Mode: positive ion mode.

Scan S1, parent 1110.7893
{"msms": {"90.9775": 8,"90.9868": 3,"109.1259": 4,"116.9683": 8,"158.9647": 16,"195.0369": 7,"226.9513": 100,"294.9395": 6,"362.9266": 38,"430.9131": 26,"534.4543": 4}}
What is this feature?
Probably not a sample metabolite as such: salt cluster ion, C16H12O28F6Na15+. Estimated probability 0.89. Eluted at 2051 s.

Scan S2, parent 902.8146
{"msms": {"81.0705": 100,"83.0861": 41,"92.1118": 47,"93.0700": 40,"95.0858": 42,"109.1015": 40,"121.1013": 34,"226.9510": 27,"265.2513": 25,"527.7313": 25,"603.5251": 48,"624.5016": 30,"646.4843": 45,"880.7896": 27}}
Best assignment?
The ion is C57H108NO6+. A better scan would help confirm this. Estimated probability 0.96. Eluted at 1874 s.
Peak formulas, by exact mass: m/z 81.0705 C6H9+ | m/z 83.0861 C6H11+ | m/z 93.0700 C7H9+ | m/z 95.0858 C7H11+ | m/z 109.1015 C8H13+ | m/z 121.1013 C9H13+ | m/z 603.5251 C38H69NO4+•

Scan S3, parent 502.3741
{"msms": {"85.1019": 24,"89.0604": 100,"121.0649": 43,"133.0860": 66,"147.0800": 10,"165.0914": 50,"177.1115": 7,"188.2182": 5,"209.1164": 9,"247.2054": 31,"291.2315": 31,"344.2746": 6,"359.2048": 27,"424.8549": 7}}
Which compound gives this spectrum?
[M+NH4]+ of C27H48O7; a weak lead is CCCCCCCCCc1ccc(OCCOCCOCCOCCOCCOCCO)cc1 or something close to it. Likely class: Benzene and substituted derivatives. Estimated probability 0.51. Eluted at 2061 s.
Candidates for C27H48O7 [M+NH4]+, with the chance of each: CCCCCCC(C)(C)c1ccc(OCCOCCOCCOCCOCCOCCO)cc1 (0.21) | CCCCCCCCCc1ccc(OCCOCCOCCOCCOCCOCCO)cc1 (0.14) | other (0.65)
Peak formulas, by exact mass: m/z 85.1019 C6H13+ | m/z 121.0649 C8H9O+ | m/z 165.0914 C10H13O2+

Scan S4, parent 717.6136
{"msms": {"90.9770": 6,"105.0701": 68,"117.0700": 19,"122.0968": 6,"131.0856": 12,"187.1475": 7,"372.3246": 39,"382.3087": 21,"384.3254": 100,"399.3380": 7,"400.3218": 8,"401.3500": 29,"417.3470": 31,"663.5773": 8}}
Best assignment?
Ranked ion formulas (unconfirmed): C44H81N2O5+ (score 0.74, explains 73%). Assuming C44H81N2O5+: main product ions: 400.3218 C26H42NO2+, 399.3380 C26H43N2O+, 131.0856 C10H11+, 122.0968 C8H12N+, 117.0700 C9H9+, 105.0701 C8H9+. Eluted at 2085 s.

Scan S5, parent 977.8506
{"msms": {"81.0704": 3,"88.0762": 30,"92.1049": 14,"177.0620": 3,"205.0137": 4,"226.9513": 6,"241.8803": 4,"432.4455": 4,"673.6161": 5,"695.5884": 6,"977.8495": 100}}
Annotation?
Fragments with one fitting formula: 88.0762 C4H10NO+, 81.0704 C6H9+. Eluted at 2066 s.

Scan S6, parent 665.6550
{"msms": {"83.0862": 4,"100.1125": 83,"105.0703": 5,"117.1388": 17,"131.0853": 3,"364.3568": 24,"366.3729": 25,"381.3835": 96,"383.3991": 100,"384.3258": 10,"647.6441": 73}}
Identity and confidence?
Ion formula probably C42H85N2O3+. The call may need more than this one scan. Eluted at 2053 s.

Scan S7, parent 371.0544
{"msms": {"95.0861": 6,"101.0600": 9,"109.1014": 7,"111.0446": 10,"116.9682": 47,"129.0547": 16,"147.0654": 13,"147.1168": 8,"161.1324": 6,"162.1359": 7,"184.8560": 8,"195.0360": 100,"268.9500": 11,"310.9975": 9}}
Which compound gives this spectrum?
Fragments with one fitting formula: 129.0547 C6H9O3+, 111.0446 C6H7O2+, 109.1014 C8H13+, 101.0600 C5H9O2+, 95.0861 C7H11+. Eluted at 2022 s.

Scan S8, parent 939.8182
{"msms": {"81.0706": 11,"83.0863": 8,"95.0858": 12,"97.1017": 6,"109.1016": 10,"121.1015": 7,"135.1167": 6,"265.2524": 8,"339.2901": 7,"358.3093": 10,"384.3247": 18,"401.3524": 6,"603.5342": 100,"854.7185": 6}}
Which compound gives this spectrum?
Fragments with one fitting formula: 121.1015 C9H13+, 109.1016 C8H13+, 97.1017 C7H13+, 95.0858 C7H11+, 83.0863 C6H11+, 81.0706 C6H9+. Eluted at 1886 s.

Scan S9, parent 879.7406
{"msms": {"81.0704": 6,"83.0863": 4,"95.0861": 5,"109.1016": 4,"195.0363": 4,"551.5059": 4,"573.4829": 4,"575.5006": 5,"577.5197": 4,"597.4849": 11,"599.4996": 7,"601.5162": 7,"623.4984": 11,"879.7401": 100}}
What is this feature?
The ion is C55H100NaO6+. Eluted at 1923 s.

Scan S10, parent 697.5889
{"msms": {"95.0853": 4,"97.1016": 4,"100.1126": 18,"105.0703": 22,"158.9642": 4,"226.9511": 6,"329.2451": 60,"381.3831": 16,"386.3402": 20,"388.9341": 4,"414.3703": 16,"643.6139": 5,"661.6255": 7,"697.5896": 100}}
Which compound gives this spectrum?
Fragments with one fitting formula: 105.0703 C8H9+, 100.1126 C6H14N+, 97.1016 C7H13+. Eluted at 1919 s.

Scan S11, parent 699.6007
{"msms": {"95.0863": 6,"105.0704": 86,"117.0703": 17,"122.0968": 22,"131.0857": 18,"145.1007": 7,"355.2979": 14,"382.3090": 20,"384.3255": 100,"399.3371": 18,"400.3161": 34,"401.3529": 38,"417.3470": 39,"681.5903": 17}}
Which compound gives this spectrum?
Ion formula probably C44H79N2O4+. Estimated probability 0.64. Eluted at 1848 s.
Candidates for C44H78N2O4 [M+H]+, with the chance of each: CCCCCCC(O)CC=CCCCCCCCC(=O)NCc1cccc(CNC(=O)CCCCCCCCCCC(O)CCCCCC)c1 (in silico) (0.15) | other (0.85)
Peak formulas, by exact mass: m/z 95.0863 C7H11+ | m/z 105.0704 C8H9+ | m/z 117.0703 C9H9+ | m/z 122.0968 C8H12N+ | m/z 131.0857 C10H11+ | m/z 355.2979 C20H39N2O3+ | m/z 401.3529 C26H45N2O+

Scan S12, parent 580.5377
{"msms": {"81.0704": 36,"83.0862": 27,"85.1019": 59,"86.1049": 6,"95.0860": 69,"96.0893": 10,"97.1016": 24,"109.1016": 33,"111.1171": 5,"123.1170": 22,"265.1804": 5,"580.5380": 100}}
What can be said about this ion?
Fragments with one fitting formula: 123.1170 C9H15+, 111.1171 C8H15+, 109.1016 C8H13+, 97.1016 C7H13+, 95.0860 C7H11+, 85.1019 C6H13+, 83.0862 C6H11+, 81.0704 C6H9+. Eluted at 2017 s.

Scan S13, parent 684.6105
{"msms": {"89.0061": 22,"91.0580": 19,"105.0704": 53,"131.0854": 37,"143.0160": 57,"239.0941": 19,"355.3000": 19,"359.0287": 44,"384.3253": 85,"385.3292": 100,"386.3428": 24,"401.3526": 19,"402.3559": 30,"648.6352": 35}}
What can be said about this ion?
Neutral losses: HCl to 648.6352. Fragments with one fitting formula: 105.0704 C8H9+. Eluted at 1873 s.

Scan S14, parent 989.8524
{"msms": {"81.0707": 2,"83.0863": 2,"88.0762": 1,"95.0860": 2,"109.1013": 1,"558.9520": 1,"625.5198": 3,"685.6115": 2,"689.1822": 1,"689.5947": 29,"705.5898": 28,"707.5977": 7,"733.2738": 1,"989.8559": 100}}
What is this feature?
Fragments with one fitting formula: 95.0860 C7H11+, 83.0863 C6H11+, 81.0707 C6H9+. Eluted at 2039 s.

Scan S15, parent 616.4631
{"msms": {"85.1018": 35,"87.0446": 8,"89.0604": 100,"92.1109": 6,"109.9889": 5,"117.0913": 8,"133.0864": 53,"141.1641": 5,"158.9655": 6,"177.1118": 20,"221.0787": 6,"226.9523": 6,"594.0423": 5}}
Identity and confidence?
[M+NH4]+ of C30H62O11; a weak lead is CCCCCCCCCCOCCOCCOCCOCCOCCOCCOCCOCCOCCOCCO or something close to it. Likely class: Organooxygen compounds. Estimated probability 0.52. Eluted at 2020 s.
Candidates for C30H62O11 [M+NH4]+, with the chance of each: CCCCCCCCCCOCCOCCOCCOCCOCCOCCOCCOCCOCCOCCO (0.36) | other (0.64)
Peak formulas, by exact mass: m/z 85.1018 C6H13+ | m/z 87.0446 C4H7O2+ | m/z 89.0604 C4H9O2+ | m/z 117.0913 C6H13O2+ | m/z 133.0864 C6H13O3+ | m/z 141.1641 C10H21+ | m/z 177.1118 C8H17O4+

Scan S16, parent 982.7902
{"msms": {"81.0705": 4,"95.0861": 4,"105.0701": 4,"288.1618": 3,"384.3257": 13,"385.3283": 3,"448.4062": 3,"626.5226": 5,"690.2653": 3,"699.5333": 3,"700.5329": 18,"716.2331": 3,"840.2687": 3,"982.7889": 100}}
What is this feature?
Fragments with one fitting formula: 105.0701 C8H9+, 95.0861 C7H11+, 81.0705 C6H9+. Eluted at 1875 s.

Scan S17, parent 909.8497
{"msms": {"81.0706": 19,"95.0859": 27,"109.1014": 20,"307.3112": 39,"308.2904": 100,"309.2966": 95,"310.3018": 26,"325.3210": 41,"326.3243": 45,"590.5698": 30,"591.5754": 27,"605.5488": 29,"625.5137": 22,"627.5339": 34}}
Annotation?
Fragments with one fitting formula: 109.1014 C8H13+, 95.0859 C7H11+, 81.0706 C6H9+. Eluted at 1979 s.

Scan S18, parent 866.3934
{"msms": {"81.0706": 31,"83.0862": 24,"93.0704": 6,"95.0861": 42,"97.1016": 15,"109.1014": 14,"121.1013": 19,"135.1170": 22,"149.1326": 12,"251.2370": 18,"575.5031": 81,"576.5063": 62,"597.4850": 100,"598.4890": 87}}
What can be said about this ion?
Fragments with one fitting formula: 149.1326 C11H17+, 135.1170 C10H15+, 121.1013 C9H13+, 109.1014 C8H13+, 97.1016 C7H13+, 95.0861 C7H11+, 93.0704 C7H9+, 83.0862 C6H11+, 81.0706 C6H9+. Eluted at 1848 s.

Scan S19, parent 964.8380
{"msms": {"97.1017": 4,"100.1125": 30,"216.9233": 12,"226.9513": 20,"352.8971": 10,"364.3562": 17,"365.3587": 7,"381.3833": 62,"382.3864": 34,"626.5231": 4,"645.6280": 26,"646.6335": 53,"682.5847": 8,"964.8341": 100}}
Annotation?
Ion formula probably C61H112NaO6+. What was isolated is the M+1 isotope of that ion. Eluted at 2034 s.

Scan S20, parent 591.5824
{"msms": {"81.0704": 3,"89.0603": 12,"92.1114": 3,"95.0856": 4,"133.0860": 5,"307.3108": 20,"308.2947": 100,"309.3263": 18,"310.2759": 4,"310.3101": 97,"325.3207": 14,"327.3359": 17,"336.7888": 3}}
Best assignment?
C38H75N2O2+; most likely C38H74N2O2 as [M+H]+. No structure assigned. Eluted at 1997 s.

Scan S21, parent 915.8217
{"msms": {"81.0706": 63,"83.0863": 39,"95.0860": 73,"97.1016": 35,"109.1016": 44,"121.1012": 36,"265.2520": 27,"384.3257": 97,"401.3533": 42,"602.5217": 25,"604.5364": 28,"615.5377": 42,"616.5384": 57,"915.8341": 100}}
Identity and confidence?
The ion is C58H108NO6+. Likely class: Glycerolipids. What was isolated is the M+1 isotope of that ion. Estimated probability 0.96. Eluted at 1913 s.

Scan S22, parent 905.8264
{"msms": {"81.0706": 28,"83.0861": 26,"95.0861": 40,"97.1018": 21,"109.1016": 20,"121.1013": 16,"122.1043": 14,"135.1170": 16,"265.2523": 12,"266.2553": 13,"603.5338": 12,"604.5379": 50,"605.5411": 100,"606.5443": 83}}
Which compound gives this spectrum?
Ion formula probably C56H109N2O6+. This ion alone may not settle the call. Estimated probability 0.89. Eluted at 1943 s.
Peak formulas, by exact mass: m/z 81.0706 C6H9+ | m/z 83.0861 C6H11+ | m/z 95.0861 C7H11+ | m/z 97.1018 C7H13+ | m/z 109.1016 C8H13+ | m/z 121.1013 C9H13+ | m/z 135.1170 C10H15+ | m/z 603.5338 C34H71N2O6+ | m/z 605.5411 C38H71NO4+•

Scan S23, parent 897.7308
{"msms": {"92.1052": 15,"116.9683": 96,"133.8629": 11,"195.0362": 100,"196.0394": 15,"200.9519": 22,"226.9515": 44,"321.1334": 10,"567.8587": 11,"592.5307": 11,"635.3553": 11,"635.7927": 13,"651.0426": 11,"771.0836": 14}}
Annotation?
The ion is C55H102KO6+. This ion alone may not settle the call. Some main peaks are unassigned, so the spectrum may be mixed. Eluted at 1956 s.

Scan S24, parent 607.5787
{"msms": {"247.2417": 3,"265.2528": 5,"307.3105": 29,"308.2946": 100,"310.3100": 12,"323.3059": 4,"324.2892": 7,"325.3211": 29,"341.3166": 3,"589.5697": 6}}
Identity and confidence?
C38H75N2O3+; most likely C38H74N2O3 as [M+H]+. No structure assigned. Eluted at 1983 s.

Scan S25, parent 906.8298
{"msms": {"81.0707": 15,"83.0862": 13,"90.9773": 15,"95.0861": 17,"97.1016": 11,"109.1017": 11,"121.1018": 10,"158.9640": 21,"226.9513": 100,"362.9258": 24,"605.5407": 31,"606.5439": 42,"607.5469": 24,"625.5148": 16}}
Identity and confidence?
Fragments with one fitting formula: 121.1018 C9H13+, 109.1017 C8H13+, 97.1016 C7H13+, 95.0861 C7H11+, 83.0862 C6H11+, 81.0707 C6H9+. Eluted at 1943 s.

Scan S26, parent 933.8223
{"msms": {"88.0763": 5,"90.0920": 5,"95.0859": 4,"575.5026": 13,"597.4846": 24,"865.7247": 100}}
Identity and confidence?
Fragments with one fitting formula: 90.0920 C4H12NO+, 88.0763 C4H10NO+. Eluted at 1846 s.

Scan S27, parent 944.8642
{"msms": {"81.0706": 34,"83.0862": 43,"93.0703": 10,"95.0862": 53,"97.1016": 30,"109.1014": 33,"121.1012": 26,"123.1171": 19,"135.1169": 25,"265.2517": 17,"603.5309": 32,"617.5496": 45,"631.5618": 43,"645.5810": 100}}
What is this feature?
The ion is C60H114NO6+. Likely class: Glycerolipids. Estimated probability 0.99. Eluted at 2010 s.
Peak formulas, by exact mass: m/z 81.0706 C6H9+ | m/z 83.0862 C6H11+ | m/z 93.0703 C7H9+ | m/z 95.0862 C7H11+ | m/z 97.1016 C7H13+ | m/z 109.1014 C8H13+ | m/z 121.1012 C9H13+ | m/z 123.1171 C9H15+ | m/z 135.1169 C10H15+

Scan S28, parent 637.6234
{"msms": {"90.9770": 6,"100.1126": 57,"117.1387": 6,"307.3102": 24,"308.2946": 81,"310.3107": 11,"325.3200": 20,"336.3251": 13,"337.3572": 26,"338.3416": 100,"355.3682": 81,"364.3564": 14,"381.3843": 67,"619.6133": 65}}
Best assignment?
C40H81N2O3+; most likely C40H80N2O3 as [M+H]+. No structure assigned. Eluted at 1950 s.

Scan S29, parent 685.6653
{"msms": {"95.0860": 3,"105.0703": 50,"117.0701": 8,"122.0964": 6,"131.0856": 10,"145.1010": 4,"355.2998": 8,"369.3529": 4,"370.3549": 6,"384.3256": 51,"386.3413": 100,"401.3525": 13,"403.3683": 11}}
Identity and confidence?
Fragments with one fitting formula: 131.0856 C10H11+, 122.0964 C8H12N+, 117.0701 C9H9+, 105.0703 C8H9+. Eluted at 2103 s.

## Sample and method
Organism: Homo sapiens
Instrument: Exactive (Thermo Scientific)
Study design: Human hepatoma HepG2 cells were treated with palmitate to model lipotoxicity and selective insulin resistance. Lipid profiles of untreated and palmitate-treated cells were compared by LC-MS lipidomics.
Extract: chloroform/methanol
Material: hepatoma cells
Strain: HepG2
Treatment: untreated control
Project: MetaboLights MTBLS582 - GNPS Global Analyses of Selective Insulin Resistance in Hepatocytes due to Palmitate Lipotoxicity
